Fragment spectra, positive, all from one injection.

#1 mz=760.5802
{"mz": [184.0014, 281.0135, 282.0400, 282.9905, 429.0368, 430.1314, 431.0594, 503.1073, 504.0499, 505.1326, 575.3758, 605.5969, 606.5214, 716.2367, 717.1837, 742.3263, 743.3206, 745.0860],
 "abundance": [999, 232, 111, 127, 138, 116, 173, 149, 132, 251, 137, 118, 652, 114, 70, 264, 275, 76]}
Ion formula probably C42H83NO8P+. Retention 19 s.

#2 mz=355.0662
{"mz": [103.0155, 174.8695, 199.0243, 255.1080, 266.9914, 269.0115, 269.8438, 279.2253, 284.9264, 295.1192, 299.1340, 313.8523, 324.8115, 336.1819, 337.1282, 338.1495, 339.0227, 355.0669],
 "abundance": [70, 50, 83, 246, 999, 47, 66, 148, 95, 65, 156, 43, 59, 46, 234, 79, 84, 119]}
Reads as siloxane background ion. A better scan would help confirm this. Retention 5 s.

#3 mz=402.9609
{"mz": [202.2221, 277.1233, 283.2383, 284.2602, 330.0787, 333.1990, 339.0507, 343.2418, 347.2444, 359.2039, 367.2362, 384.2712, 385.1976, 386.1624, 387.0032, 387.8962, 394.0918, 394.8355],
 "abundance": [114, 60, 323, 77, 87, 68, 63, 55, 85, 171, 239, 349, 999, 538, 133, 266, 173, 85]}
Reads as inorganic or metal-containing ion. A better scan would help confirm this. Retention 55 s.

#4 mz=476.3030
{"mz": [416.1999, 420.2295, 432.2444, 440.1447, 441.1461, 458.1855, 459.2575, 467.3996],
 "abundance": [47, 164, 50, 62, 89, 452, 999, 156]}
The ion is C20H46NO11+. A better scan would help confirm this. Much of the strong signal is not assigned to this ion. Retention 35 s.

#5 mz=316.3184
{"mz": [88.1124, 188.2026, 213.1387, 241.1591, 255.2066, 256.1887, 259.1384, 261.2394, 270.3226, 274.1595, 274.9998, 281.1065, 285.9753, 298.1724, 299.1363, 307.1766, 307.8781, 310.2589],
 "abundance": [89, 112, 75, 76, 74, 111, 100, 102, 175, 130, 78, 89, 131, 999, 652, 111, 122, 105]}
Ion formula probably C19H42NO2+. Much of the strong signal is not assigned to this ion. Retention 57 s.

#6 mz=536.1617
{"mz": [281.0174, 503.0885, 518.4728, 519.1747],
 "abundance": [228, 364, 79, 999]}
Reads as siloxane background ion. A better scan would help confirm this. Retention 76 s.

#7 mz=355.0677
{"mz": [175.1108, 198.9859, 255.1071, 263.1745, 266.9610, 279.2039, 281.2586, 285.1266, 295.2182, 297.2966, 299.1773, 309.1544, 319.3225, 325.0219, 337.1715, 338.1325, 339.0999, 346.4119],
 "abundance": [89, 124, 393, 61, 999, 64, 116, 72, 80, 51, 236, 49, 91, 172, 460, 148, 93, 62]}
Reads as siloxane background ion. A better scan would help confirm this. Retention 67 s.

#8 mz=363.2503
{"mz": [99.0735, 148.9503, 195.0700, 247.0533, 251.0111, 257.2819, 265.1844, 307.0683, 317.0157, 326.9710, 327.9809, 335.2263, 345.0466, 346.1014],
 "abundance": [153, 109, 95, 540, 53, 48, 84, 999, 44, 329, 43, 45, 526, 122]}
Ion formula probably C22H35O4+. Much of the strong signal is not assigned to this ion. Retention 69 s.

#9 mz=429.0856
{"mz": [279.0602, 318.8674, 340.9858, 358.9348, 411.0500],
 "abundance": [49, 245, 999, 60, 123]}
Reads as siloxane background ion. A better scan would help confirm this. Retention 18 s.

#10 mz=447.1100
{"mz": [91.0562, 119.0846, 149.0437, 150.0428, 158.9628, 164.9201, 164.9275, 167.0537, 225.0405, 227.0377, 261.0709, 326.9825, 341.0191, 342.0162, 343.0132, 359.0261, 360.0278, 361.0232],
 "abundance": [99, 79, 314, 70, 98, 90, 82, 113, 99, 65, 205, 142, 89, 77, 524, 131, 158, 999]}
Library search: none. Formula: undetermined. By mass alone: 149.0437 C5H9O5+, 119.0846 C9H11+. Retention 7 s.

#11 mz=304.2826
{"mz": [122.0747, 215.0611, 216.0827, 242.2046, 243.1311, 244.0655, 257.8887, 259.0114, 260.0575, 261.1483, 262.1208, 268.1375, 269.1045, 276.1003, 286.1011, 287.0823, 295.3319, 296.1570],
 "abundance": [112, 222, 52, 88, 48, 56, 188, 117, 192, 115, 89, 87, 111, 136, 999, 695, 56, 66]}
The ion is C17H38NO3+. A better scan would help confirm this. Much of the strong signal is not assigned to this ion. Retention 27 s.

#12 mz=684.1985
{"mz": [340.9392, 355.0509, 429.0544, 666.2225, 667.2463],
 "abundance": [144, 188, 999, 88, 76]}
Reads as siloxane background ion. A better scan would help confirm this. Retention 89 s.

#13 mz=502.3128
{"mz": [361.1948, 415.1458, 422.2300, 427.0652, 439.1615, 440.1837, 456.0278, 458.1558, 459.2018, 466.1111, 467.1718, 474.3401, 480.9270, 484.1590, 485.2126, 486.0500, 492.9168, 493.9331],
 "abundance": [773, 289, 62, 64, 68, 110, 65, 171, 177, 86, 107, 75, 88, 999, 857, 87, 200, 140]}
Ion formula probably C29H44NO6+. A better scan would help confirm this. Much of the strong signal is not assigned to this ion. Retention 24 s.

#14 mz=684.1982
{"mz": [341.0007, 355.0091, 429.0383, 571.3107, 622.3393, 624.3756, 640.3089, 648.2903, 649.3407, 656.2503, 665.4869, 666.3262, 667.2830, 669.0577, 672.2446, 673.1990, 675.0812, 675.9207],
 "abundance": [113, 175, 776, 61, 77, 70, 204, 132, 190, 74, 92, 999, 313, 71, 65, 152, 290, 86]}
Reads as siloxane background ion. A better scan would help confirm this. Retention 28 s.

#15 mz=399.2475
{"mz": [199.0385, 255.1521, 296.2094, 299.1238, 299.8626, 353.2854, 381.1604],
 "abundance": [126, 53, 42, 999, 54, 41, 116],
 "ann": ["", "", "", "C11H24O7P+", "", "", ""]}
Likely Tri(butoxyethyl)phosphate, CCCCOCCOP(=O)(OCCOCCCC)OCCOCCCC or a close isomer (C18H39O7P, [M+H]+). Class: Organic phosphoric acids and derivatives. A better scan would help confirm this. Retention 53 s.
Possible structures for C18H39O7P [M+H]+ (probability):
31% Tri(butoxyethyl)phosphate, CCCCOCCOP(=O)(OCCOCCCC)OCCOCCCC
69% something else

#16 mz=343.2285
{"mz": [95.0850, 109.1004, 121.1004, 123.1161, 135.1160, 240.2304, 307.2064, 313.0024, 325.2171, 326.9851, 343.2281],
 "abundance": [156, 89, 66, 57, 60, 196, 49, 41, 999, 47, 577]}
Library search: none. Ranked ion formulas (unconfirmed): C19H35O3S+ (score 0.18, explains 84%). Precursor loses H2O to 325.2171. By mass alone: 135.1160 C10H15+, 123.1161 C9H15+, 121.1004 C9H13+, 109.1004 C8H13+, 95.0850 C7H11+. Retention 31 s.

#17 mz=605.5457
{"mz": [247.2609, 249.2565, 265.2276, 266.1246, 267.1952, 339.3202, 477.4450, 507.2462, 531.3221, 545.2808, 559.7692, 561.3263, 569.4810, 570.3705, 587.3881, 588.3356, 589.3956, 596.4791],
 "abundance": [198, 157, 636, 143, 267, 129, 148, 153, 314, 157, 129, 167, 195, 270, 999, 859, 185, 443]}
Ion formula probably C39H73O4+. A better scan would help confirm this. Much of the strong signal is not assigned to this ion. Retention 58 s.

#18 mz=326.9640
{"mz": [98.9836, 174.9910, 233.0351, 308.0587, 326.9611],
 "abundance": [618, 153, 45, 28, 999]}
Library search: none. Formula: undetermined. Retention 69 s.

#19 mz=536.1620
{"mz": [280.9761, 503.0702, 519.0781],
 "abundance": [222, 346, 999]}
Reads as siloxane background ion. A better scan would help confirm this. Retention 13 s.

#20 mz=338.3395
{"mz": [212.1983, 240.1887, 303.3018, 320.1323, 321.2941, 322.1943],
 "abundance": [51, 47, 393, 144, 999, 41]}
The ion is C22H44NO+. A better scan would help confirm this. Much of the strong signal is not assigned to this ion. Retention 97 s.

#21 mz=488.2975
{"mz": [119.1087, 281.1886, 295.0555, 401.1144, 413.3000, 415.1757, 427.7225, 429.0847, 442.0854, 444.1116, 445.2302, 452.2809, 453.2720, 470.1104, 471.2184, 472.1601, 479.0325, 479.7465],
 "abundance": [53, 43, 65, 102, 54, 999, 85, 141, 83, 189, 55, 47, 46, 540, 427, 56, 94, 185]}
Ion formula probably C28H42NO6+. A better scan would help confirm this. Much of the strong signal is not assigned to this ion. Retention 92 s.

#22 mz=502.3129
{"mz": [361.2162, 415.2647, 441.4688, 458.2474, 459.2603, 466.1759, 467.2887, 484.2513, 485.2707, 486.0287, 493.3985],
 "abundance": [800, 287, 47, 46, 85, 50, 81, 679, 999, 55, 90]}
Ion formula probably C29H44NO6+. A better scan would help confirm this. Much of the strong signal is not assigned to this ion. Retention 84 s.

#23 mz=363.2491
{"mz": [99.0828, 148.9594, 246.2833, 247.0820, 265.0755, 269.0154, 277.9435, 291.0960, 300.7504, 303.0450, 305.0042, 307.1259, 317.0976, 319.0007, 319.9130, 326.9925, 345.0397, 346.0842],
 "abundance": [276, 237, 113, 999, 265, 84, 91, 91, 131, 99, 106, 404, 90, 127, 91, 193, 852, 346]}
Ion formula probably C22H35O4+. A better scan would help confirm this. Much of the strong signal is not assigned to this ion. Retention 10 s.

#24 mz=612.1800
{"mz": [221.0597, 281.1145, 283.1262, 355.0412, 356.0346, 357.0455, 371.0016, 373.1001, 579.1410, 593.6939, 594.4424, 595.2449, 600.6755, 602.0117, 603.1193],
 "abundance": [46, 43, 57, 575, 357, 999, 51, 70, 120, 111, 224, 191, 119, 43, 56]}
Reads as siloxane background ion. A better scan would help confirm this. Retention 109 s.

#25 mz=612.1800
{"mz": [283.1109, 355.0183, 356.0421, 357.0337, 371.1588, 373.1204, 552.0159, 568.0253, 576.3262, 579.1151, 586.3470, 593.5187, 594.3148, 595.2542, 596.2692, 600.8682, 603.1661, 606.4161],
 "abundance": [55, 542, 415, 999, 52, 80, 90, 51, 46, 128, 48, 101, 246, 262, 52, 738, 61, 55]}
Reads as siloxane background ion. A better scan would help confirm this. Retention 49 s.

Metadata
Species: Homo sapiens
MS platform: LTQ Orbitrap Velos
Study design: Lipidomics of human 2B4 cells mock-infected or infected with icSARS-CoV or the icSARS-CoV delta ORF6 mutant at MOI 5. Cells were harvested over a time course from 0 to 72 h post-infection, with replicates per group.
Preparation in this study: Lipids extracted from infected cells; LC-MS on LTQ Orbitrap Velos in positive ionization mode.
Sample metadata: material: cells; method: lipidomics, positive ionization, LTQ Orbitrap Velos; treatment: icSARS-CoV infection; dose: MOI 5; time: 12 h post-infection; strain: 2B4
Project: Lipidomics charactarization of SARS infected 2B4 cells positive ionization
